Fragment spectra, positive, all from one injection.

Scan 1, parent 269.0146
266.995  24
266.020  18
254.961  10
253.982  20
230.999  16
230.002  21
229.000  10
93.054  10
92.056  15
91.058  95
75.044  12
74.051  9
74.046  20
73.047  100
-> No formula scored well. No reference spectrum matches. It comes off at 0.2 min.

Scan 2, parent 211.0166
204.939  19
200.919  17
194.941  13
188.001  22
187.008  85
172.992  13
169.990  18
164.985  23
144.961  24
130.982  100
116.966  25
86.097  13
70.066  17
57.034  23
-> Likely inorganic or metal-containing ion. It comes off at 0.3 min.

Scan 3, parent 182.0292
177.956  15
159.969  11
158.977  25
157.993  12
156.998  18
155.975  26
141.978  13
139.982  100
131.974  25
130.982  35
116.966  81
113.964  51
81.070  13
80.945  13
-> Likely inorganic or metal-containing ion. It comes off at 0.4 min.

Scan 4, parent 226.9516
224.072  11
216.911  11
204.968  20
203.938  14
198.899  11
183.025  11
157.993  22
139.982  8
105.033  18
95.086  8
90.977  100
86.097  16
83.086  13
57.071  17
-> Likely salt cluster ion: C3H3O6Na4+. A better scan would help confirm this. It comes off at 0.6 min.

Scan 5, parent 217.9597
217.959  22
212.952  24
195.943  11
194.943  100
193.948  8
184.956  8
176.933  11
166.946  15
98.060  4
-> Likely inorganic or metal-containing ion. A better scan would help confirm this. It comes off at 0.6 min.

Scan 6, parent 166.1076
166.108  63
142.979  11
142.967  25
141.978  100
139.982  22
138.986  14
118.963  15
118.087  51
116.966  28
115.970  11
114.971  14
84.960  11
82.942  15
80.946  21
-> Composition C6H16NO4+; not identified further. A better scan would help confirm this. Much of the strong signal is not assigned to this ion. It comes off at 0.6 min.

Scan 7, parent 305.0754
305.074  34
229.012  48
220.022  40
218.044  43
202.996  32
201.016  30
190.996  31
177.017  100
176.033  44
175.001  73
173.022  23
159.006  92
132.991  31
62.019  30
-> Mass differences fit C5H7NO3 to 176.033. No formula scored well. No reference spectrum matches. It comes off at 0.7 min.

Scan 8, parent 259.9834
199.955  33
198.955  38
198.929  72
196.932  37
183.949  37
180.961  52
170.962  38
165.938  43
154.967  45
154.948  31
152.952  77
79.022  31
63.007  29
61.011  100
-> Likely inorganic or metal-containing ion. It comes off at 0.7 min.

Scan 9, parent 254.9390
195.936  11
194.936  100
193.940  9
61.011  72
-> Likely inorganic or metal-containing ion. It comes off at 0.7 min.

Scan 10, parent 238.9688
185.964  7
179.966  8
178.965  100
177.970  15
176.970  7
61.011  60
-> Likely inorganic or metal-containing ion. It comes off at 0.8 min.

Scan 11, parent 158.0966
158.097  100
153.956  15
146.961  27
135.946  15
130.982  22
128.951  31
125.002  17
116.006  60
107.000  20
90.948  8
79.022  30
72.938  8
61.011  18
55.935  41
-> No formula scored well. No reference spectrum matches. It comes off at 0.8 min.

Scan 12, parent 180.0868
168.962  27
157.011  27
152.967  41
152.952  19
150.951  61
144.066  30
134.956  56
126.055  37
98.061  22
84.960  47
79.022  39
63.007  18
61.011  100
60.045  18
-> C6H14NO5+; most likely C6H13NO5 as [M+H]+. No structure assigned. Much of the strong signal is not assigned to this ion. It comes off at 0.9 min.

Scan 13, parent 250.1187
233.092  34 = C12H13N2O3+ loss of NH3
219.077  16 = C11H11N2O3+ loss of CH5N
201.066  33 = C11H9N2O2+ loss of CH7NO
190.985  14
173.071  100 = C10H9N2O+ loss of C2H7NO2
147.076  13 = C5H11N2O3+
145.076  13 = C9H9N2+
118.065  18 = C8H8N+
106.065  35 = C7H8N+
105.066  17 = C3H9N2O2+
91.055  28 = C7H7+
86.061  35 = C4H8NO+
85.077  12 = C4H9N2+
68.050  43 = C4H6N+
-> C12H16N3O3+; most likely C12H12N2O3 as [M+NH4]+. No structure assigned. It comes off at 0.9 min.

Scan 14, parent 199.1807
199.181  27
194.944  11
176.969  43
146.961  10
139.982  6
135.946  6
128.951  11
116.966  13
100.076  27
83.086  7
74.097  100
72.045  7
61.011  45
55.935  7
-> Composition C11H23N2O+; not identified further. A better scan would help confirm this. It comes off at 1.0 min.

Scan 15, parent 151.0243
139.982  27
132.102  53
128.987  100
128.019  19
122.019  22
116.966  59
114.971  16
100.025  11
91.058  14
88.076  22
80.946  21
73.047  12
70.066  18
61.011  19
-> No formula scored well. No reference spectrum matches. It comes off at 1.2 min.

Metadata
MS platform: Q Exactive HF
Study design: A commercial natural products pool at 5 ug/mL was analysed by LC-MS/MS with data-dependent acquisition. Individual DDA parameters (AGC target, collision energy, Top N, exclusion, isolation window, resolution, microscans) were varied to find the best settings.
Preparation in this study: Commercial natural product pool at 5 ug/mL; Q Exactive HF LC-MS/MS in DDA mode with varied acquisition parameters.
This injection: material: commercial natural products pool; method: DDA, isolation window setting 3; dose: 5 ug/mL
Title: LC-MS/MS DDA Method Optimization Natural Products
